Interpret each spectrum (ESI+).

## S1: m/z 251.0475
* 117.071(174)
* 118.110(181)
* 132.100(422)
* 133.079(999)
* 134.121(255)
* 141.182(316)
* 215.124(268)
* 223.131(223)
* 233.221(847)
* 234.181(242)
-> Small ions: 117.071 C9H9+. RT = 29.2 min

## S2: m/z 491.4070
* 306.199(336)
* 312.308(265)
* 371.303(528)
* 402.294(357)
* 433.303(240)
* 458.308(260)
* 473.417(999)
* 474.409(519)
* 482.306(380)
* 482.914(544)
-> Best ion formula, uncertain: C26H55N2O6+. This ion alone may not settle the call. Some main peaks are unassigned, so the spectrum may be mixed. RT = 10.0 min

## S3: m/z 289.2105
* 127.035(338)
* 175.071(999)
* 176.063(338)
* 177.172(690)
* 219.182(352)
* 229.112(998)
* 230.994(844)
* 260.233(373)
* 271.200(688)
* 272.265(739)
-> Precursor loses H2O to 271.200. RT = 32.1 min

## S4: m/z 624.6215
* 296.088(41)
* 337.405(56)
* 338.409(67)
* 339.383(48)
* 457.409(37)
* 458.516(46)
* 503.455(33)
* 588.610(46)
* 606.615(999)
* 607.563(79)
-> Best ion formula, uncertain: C40H80NO3+. The selected precursor is its M+2 isotope peak. RT = 24.8 min

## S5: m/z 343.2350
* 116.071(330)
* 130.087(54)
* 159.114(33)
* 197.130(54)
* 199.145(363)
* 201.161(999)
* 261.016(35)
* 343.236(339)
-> Formula candidates: C16H31N4O4+ 0.75. If right, neutral C16H30N4O4, [M+H]+. Assuming C16H31N4O4+: assigned ions: 201.161 C10H21N2O2+, 199.145 C10H19N2O2+, 197.130 C10H17N2O2+, 130.087 C6H12NO2+, 116.071 C5H10NO2+. RT = 3.0 min

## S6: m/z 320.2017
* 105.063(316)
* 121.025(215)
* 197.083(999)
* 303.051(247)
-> Ion formula C22H26NO+; adduct and structure open. This scan alone may not settle the call. RT = 6.7 min

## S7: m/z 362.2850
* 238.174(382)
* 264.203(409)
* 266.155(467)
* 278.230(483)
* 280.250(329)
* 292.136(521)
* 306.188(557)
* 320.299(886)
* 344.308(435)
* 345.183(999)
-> Ion formula C26H36N+; adduct and structure open. This scan alone may not settle the call. Some main peaks are unassigned, so the spectrum may be mixed. RT = 15.0 min

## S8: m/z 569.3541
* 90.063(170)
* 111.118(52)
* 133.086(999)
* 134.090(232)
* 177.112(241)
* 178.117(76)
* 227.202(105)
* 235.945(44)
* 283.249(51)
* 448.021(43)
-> Small ions: 133.086 C6H13O3+, 111.118 C8H15+. RT = 10.8 min

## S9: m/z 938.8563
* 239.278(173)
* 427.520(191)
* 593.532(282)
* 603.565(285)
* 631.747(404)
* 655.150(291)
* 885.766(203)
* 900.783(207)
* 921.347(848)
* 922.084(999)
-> Best ion formula, uncertain: C61H112NO5+. This scan alone may not settle the call. Some main peaks are unassigned, so the spectrum may be mixed. RT = 29.1 min

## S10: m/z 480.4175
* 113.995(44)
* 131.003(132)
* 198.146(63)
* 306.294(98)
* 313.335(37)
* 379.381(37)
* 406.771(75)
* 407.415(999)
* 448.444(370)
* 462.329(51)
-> Likely formula C28H53N3O3 ([M+H]+, ion C28H54N3O3+). This scan alone may not settle the call. RT = 8.8 min

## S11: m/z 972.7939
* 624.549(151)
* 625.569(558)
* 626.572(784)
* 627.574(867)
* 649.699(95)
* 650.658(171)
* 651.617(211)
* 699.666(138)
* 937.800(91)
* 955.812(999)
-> Best ion formula, uncertain: C63H104NO6+. The selected precursor is its M+2 isotope peak. RT = 27.0 min

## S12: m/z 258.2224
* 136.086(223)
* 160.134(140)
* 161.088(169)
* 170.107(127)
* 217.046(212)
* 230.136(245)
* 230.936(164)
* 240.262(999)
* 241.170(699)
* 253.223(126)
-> No confident match or formula. RT = 9.2 min

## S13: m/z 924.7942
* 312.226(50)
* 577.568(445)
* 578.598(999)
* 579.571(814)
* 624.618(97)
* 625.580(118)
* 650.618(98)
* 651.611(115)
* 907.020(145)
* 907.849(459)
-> Best ion formula, uncertain: C59H104NO6+. The selected precursor is its M+2 isotope peak. RT = 27.6 min

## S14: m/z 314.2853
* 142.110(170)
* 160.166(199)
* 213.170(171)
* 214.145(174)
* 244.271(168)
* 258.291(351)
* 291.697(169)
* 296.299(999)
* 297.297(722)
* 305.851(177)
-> Not annotated. RT = 14.3 min

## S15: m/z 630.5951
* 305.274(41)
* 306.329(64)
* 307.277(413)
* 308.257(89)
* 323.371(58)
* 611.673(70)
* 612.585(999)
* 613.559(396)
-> Reads as inorganic or metal-containing ion. This scan alone may not settle the call. RT = 15.1 min

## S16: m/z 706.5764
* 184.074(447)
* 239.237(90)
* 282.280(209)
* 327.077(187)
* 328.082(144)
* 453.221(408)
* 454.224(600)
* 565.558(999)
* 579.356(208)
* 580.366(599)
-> Ion formula C39H81NO7P+; adduct and structure open. RT = 23.4 min

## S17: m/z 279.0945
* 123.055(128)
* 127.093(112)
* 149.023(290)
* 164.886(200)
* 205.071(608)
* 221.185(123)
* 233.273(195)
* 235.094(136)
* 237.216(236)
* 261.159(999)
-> Not annotated. RT = 0.2 min

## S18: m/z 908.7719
* 95.086(193) [C7H11+]
* 97.101(113) [C7H13+]
* 109.101(163) [C8H13+]
* 121.101(135) [C9H13+]
* 123.116(95) [C9H15+]
* 131.086(234) [C10H11+]
* 251.236(98)
* 563.505(999) [C36H67O4+]
* 623.500(97)
* 635.499(164)
-> Best ion formula, uncertain: C58H102NO6+. RT = 27.4 min

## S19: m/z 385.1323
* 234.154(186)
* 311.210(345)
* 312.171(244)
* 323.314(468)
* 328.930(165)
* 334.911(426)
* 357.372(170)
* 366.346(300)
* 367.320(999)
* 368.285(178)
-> Unknown. RT = 5.0 min

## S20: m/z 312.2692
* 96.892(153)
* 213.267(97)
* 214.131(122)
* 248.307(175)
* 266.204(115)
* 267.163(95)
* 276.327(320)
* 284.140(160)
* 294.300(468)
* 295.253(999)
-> Unassigned. RT = 11.8 min

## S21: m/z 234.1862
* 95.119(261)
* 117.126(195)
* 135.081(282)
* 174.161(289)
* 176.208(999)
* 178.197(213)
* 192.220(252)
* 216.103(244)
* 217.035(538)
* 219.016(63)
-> Small ions: 135.081 C9H11O+. RT = 33.6 min

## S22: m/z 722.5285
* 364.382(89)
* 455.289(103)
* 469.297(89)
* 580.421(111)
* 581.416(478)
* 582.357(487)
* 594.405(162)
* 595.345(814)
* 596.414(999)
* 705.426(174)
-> Best ion formula, uncertain: C45H73NO4P+. This ion alone may not settle the call. Some main peaks are unassigned, so the spectrum may be mixed. RT = 24.8 min

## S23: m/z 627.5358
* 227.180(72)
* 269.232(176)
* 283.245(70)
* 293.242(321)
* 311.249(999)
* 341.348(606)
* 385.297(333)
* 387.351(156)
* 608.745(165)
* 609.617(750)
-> Best ion formula, uncertain: C41H71O4+. This scan alone may not settle the call. Some main peaks are unassigned, so the spectrum may be mixed. RT = 23.3 min

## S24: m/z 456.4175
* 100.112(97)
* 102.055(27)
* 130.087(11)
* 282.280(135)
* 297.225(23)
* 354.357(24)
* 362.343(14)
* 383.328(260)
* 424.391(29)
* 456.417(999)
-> Precursor loses CH4O to 424.391. Small ions: 102.055 C4H8NO2+, 100.112 C6H14N+. Formula candidates: C26H54N3O3+ 0.14. RT = 9.8 min

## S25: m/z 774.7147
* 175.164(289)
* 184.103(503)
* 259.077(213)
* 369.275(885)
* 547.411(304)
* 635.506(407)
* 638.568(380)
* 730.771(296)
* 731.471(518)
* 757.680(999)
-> Best ion formula, uncertain: C53H92NO2+. This scan alone may not settle the call. RT = 30.5 min

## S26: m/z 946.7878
* 313.337(71)
* 339.260(75)
* 599.491(175)
* 601.537(999) [C43H69O+]
* 625.521(576) [C41H69O4+]
* 627.534(105)
* 647.494(142) [C42H65NO4+•]
* 649.571(97)
* 673.502(119)
* 929.713(717)
-> Likely formula C61H100O6 ([M+NH4]+, ion C61H104NO6+). Likely class: Glycerolipids. RT = 27.2 min

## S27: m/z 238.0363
* 167.994(437) [C7H6NS2+]
* 204.049(16)
* 238.037(999) [C11H12NOS2+ precursor]
-> Likely formula C11H11NOS2 ([M+H]+, ion C11H12NOS2+). RT = 4.5 min

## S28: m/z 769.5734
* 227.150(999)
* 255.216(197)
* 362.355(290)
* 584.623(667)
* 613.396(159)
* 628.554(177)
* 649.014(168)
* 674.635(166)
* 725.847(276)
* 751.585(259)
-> Precursor loses C2H8NO4P to 628.554. RT = 16.8 min

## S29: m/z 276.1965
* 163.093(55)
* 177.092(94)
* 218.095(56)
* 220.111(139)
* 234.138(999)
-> Ion formula C17H26NO2+; adduct and structure open. This scan alone may not settle the call. Some main peaks are unassigned, so the spectrum may be mixed. RT = 26.5 min

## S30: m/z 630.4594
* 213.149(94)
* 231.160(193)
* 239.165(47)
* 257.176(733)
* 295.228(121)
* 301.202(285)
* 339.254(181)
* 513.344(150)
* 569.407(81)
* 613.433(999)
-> Precursor loses NH3 to 613.433. Formula candidates: C34H64NO9+ 0.90. If right, neutral C34H60O9, [M+NH4]+. Assuming C34H64NO9+: peaks explained: 613.433 C34H61O9+, 569.407 C32H57O8+, 513.344 C28H49O8+, 339.254 C20H35O4+, 301.202 C16H29O5+, 295.228 C18H31O3+, 257.176 C14H25O4+, 239.165 C14H23O3+, 231.160 C12H23O4+, 213.149 C12H21O3+. RT = 8.5 min

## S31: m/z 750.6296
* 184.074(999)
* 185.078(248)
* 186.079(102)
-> Formula candidates: C47H86NNaO2P+ 0.28. RT = 23.1 min

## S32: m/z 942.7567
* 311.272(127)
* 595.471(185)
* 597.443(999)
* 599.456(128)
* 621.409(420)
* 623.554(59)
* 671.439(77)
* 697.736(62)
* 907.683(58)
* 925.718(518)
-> Best ion formula, uncertain: C61H100NO6+. RT = 26.5 min

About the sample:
Organism or sample type: Homo sapiens
MS platform: LTQ Orbitrap Velos
Study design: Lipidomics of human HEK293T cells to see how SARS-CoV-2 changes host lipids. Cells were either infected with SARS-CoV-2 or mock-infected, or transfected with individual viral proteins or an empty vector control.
Treatment: SARS-CoV-2 infection (USA-WA1/2020)
Material: cells
Strain: HEK293T-ACE2
Project: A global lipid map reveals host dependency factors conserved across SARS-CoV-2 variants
